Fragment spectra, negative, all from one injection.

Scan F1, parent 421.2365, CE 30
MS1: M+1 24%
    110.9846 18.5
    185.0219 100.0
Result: Likely formula C20H39O7P ([M-H]-, ion C20H38O7P-). Likely class: Glycerophospholipids. Retention 7.9 min.
Candidates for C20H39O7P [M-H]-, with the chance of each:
CCCCCCC=CCCCCCCCC(=O)OCC(O)COP(=O)(O)OC (in silico), p=0.14
something else, p=0.86
Peaks:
m/z 110.9846 CH4O4P-
m/z 185.0219 C4H10O6P-

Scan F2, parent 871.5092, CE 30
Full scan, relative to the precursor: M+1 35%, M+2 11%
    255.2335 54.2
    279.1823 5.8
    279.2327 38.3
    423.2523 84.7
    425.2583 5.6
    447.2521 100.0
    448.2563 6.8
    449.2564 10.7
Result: Best ion formula, uncertain: C42H81O14P2-. Another ion of the same compound would help confirm this. Retention 7.5 min.
Peaks:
m/z 255.2335 C16H31O2-
m/z 279.2327 C18H31O2-

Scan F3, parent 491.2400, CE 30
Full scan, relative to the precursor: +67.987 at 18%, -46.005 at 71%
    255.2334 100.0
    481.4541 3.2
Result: Ion formula C21H41NaO9P-; adduct and structure open. Likely class: Glycerophospholipids. Another ion of the same compound would help confirm this. Retention 7.8 min.
Peaks:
m/z 255.2334 C16H31O2-

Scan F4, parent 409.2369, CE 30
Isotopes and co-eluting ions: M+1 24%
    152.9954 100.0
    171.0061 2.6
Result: Probably LPA 16:0, C19H39O7P, as [M-H]-. Retention 7.3 min.
Peaks:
m/z 152.9954 C3H6O5P-

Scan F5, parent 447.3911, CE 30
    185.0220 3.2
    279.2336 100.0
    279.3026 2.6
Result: Reads as multiply charged ion. Another ion of the same compound would help confirm this. The spectrum may be mixed. Retention 7.3 min.

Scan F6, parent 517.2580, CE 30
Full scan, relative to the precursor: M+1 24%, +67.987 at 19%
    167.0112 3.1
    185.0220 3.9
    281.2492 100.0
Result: Likely formula C22H43O7P ([M-H+HCOONa]-, ion C23H43NaO9P-). Likely class: Glycerophospholipids. Another ion of the same compound would help confirm this. Retention 7.9 min.
Peaks:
m/z 281.2492 C18H33O2-

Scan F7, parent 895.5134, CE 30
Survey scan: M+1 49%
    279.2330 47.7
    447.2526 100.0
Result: Best ion formula, uncertain: C44H81O14P2-. Retention 7.4 min.
Peaks:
m/z 279.2330 C18H31O2-

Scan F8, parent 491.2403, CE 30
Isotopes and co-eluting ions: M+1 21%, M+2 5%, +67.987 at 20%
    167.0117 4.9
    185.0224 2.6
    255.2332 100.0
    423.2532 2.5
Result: Tentatively CCCCCCCCCCCCCCCC(=O)OCC(O)COP(=O)(O)OC or a related isomer (C20H41O7P, [M-H+HCOONa]-). Likely class: Glycerophospholipids. Another ion of the same compound would help confirm this. Retention 7.7 min.
Peaks:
m/z 255.2332 C16H31O2-

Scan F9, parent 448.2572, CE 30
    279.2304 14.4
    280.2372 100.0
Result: Best ion formula, uncertain: C22H40O7P-. The selected precursor is its M+1 isotope peak. Retention 7.7 min.

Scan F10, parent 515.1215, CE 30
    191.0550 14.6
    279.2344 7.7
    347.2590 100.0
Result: Ion formula C25H23O12-; adduct and structure open. This scan alone may not settle the call. Some main peaks are unassigned, so the spectrum may be mixed. The spectrum may be mixed. Retention 8.0 min.

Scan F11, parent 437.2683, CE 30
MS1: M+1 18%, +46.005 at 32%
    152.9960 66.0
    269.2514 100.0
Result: Best ion formula, uncertain: C21H42O7P-. Another ion of the same compound would help confirm this. Some main peaks are unassigned, so the spectrum may be mixed. Retention 7.9 min.

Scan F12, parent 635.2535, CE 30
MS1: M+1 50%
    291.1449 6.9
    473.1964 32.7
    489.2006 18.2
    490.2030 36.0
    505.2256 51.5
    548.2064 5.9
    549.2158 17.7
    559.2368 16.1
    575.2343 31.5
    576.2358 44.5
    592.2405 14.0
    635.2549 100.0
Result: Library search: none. Tentative formulas, best first: C37H36FN4O3S- (score 0.15, explains 100%). Retention 7.6 min.

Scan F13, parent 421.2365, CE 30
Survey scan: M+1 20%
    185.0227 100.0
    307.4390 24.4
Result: Likely formula C20H39O7P ([M-H]-, ion C20H38O7P-). Likely class: Glycerophospholipids. This scan alone may not settle the call. Retention 8.0 min.
Candidates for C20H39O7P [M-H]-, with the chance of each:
CCCCCCC=CCCCCCCCC(=O)OCC(O)COP(=O)(O)OC (in silico), p=0.14
something else, p=0.86
Peaks:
m/z 185.0227 C4H10O6P-

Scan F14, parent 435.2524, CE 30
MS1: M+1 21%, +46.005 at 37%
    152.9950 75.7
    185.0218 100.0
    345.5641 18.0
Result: Probably LPA 18:1, C21H41O7P, as [M-H]-. Retention 7.7 min.
Peaks:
m/z 152.9950 C3H6O5P-
m/z 185.0218 C4H10O6P-

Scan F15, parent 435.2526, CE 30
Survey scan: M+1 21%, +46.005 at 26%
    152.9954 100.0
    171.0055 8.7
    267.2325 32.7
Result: Likely formula C21H41O7P ([M-H]-, ion C21H40O7P-). Likely class: Glycerophospholipids. Retention 7.5 min.
Peaks:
m/z 152.9954 C3H6O5P-
m/z 171.0055 C3H8O6P-
m/z 267.2325 C17H31O2-

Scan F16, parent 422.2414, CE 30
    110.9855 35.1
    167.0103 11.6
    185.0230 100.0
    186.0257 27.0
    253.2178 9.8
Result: Best ion formula, uncertain: C20H38O7P-. The selected precursor is its M+1 isotope peak. Retention 7.6 min.

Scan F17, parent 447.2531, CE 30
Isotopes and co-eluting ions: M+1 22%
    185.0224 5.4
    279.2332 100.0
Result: Tentatively CCCCCC=CCC=CCCCCCCCC(=O)OCC(O)COP(=O)(O)OC or a related isomer (C22H41O7P, [M-H]-). Retention 8.0 min.
Candidates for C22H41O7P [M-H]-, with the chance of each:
CCCCCC=CCC=CCCCCCCCC(=O)OCC(O)COP(=O)(O)OC, p=0.55
something else, p=0.45
Peaks:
m/z 185.0224 C4H10O6P-
m/z 279.2332 C18H31O2-

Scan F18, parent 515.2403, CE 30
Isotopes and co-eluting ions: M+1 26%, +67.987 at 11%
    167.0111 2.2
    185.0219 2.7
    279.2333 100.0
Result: Tentatively CCCCCC=CCC=CCCCCCCCC(=O)OCC(O)COP(=O)(O)OC or a related isomer (C22H41O7P, [M-H+HCOONa]-). Likely class: Glycerophospholipids. Another ion of the same compound would help confirm this. Retention 7.4 min.
Peaks:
m/z 279.2333 C18H31O2-

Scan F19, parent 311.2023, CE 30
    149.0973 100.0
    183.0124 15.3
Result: Likely formula C21H28O2 ([M-H]-, ion C21H27O2-). Likely class: Benzene and substituted derivatives. Retention 7.9 min.
Candidates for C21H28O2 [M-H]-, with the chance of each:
2-[(3,5-diethyl-2-hydroxyphenyl)methyl]-4,6-diethylphenol, CCc1cc(CC)c(O)c(Cc2cc(CC)cc(CC)c2O)c1, p=0.10
Cc1cc(Cc2cc(C)c(C(C)C)cc2O)c(O)cc1C(C)C, p=0.07
2-tert-butyl-6-[(3-tert-butyl-2-hydroxyphenyl)methyl]phenol, CC(C)(C)c1cccc(Cc2cccc(C(C)(C)C)c2O)c1O, p=0.06
4-tert-butyl-2-[(5-tert-butyl-2-hydroxyphenyl)methyl]phenol, CC(C)(C)c1ccc(O)c(Cc2cc(C(C)(C)C)ccc2O)c1, p=0.06
something else, p=0.71
Peaks:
m/z 149.0973 C10H13O-

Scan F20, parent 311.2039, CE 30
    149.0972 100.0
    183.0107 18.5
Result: Likely formula C21H28O2 ([M-H]-, ion C21H27O2-). Likely class: Benzene and substituted derivatives. Retention 8.0 min.
Candidates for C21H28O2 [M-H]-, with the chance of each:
2-[(3,5-diethyl-2-hydroxyphenyl)methyl]-4,6-diethylphenol, CCc1cc(CC)c(O)c(Cc2cc(CC)cc(CC)c2O)c1, p=0.10
Cc1cc(Cc2cc(C)c(C(C)C)cc2O)c(O)cc1C(C)C, p=0.07
2-tert-butyl-6-[(3-tert-butyl-2-hydroxyphenyl)methyl]phenol, CC(C)(C)c1cccc(Cc2cccc(C(C)(C)C)c2O)c1O, p=0.06
4-tert-butyl-2-[(5-tert-butyl-2-hydroxyphenyl)methyl]phenol, CC(C)(C)c1ccc(O)c(Cc2cc(C(C)(C)C)ccc2O)c1, p=0.06
something else, p=0.71
Peaks:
m/z 149.0972 C10H13O-

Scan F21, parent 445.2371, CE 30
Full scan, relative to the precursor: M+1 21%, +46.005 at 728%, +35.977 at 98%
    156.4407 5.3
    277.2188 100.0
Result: Ion formula C22H38O7P-; adduct and structure open. This scan alone may not settle the call. Retention 7.7 min.

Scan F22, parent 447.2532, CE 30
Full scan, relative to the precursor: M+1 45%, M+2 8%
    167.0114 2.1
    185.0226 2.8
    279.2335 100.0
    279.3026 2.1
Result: Tentatively CCCCCC=CCC=CCCCCCCCC(=O)OCC(O)COP(=O)(O)OC or a related isomer (C22H41O7P, [M-H]-). Likely class: Glycerophospholipids. Retention 7.4 min.
Candidates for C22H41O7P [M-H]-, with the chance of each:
CCCCCC=CCC=CCCCCCCCC(=O)OCC(O)COP(=O)(O)OC, p=0.56
CCCCCC=CCC=CCCCCCCCC(=O)OC(CO)COP(=O)(O)OC (in silico), p=0.06
something else, p=0.38
Peaks:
m/z 279.2335 C18H31O2-

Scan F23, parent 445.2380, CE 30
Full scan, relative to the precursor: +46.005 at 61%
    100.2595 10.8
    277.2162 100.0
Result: Likely formula C22H39O7P ([M-H]-, ion C22H38O7P-). Likely class: Glycerophospholipids. This scan alone may not settle the call. Retention 7.9 min.
Candidates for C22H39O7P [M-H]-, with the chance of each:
CCC=CCC=CCC=CCCCCCCCC(=O)OCC(O)COP(=O)(O)OC (in silico), p=0.12
CCC=CCC=CCC=CCCCCCCCC(=O)OC(CO)COP(=O)(O)OC (in silico), p=0.04
something else, p=0.84
Peaks:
m/z 277.2162 C18H29O2-

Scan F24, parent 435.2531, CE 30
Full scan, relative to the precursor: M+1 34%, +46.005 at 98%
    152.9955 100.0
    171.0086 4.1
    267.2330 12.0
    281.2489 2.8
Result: Likely formula C21H41O7P ([M-H]-, ion C21H40O7P-). Likely class: Glycerophospholipids. Retention 7.3 min.
Peaks:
m/z 152.9955 C3H6O5P-
m/z 267.2330 C17H31O2-

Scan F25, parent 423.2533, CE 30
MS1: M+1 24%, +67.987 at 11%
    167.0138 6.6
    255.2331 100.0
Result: Best ion formula, uncertain: C20H40O7P-. This scan alone may not settle the call. Retention 8.0 min.
Candidates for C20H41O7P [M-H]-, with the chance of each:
CCCCCCCCCCCCCCCC(=O)OCC(O)COP(=O)(O)OC, p=0.27
(2-methoxy-3-phosphonooxypropyl) hexadecanoate, CCCCCCCCCCCCCCCC(=O)OCC(COP(=O)(O)O)OC, p=0.05
(4-hexadecanoyloxy-4,4-dihydroxybutyl)phosphonic acid, CCCCCCCCCCCCCCCC(=O)OC(O)(O)CCCP(=O)(O)O, p=0.03
something else, p=0.65
Peaks:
m/z 255.2331 C16H31O2-

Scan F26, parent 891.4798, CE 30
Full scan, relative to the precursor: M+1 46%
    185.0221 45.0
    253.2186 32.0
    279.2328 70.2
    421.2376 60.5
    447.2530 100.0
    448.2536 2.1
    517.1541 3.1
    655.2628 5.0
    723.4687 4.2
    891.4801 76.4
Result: Likely formula C22H39O7P ([2M-H]-, ion C44H77O14P2-). Another ion of the same compound would help confirm this. Retention 7.3 min.
Peaks:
m/z 185.0221 C4H10O6P-
m/z 279.2328 C18H31O2-
m/z 421.2376 C27H33O4-
m/z 655.2628 C28H49O13P2-
m/z 891.4801 C44H77O14P2- (precursor)

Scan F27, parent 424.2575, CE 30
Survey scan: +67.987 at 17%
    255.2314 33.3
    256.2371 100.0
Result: Best ion formula, uncertain: C20H40O7P-. The selected precursor is its M+1 isotope peak. Retention 7.9 min.

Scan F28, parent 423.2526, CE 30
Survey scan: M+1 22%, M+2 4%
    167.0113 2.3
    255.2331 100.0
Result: Tentatively CCCCCCCCCCCCCCCC(=O)OCC(O)COP(=O)(O)OC or a related isomer (C20H41O7P, [M-H]-). Likely class: Glycerophospholipids. Retention 7.7 min.
Candidates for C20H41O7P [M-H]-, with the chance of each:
CCCCCCCCCCCCCCCC(=O)OCC(O)COP(=O)(O)OC, p=0.55
CCCCCCCCCCCCCCCC(=O)OC(CO)COP(=O)(O)OC (in silico), p=0.04
(2-methoxy-3-phosphonooxypropyl) hexadecanoate, CCCCCCCCCCCCCCCC(=O)OCC(COP(=O)(O)O)OC, p=0.04
something else, p=0.37
Peaks:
m/z 255.2331 C16H31O2-

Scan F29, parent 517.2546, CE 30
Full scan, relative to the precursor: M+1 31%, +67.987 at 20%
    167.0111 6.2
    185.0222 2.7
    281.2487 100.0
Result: Likely formula C22H43O7P ([M-H+HCOONa]-, ion C23H43NaO9P-). Likely class: Glycerophospholipids. Another ion of the same compound would help confirm this. Retention 7.8 min.
Peaks:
m/z 281.2487 C18H33O2-

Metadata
Species: Ipomoea batatas
Acquired on: Shimadzu LCMS-9030
Preparation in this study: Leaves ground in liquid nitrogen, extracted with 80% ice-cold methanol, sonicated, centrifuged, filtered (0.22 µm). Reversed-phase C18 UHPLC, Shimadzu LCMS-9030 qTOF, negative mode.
Strain: Atacama
Material: leaves
Method: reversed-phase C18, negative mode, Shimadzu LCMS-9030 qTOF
Extract: 80% methanol
Run details: chromatography: Reversed phase; Shim pack Velox C18 (100 x 2.1 mm, 2.7 um)
Data set: Metabolomic profiles of sweet potato (Ipomoea batatas) cultivars: Insights into biochemical differences
Accession: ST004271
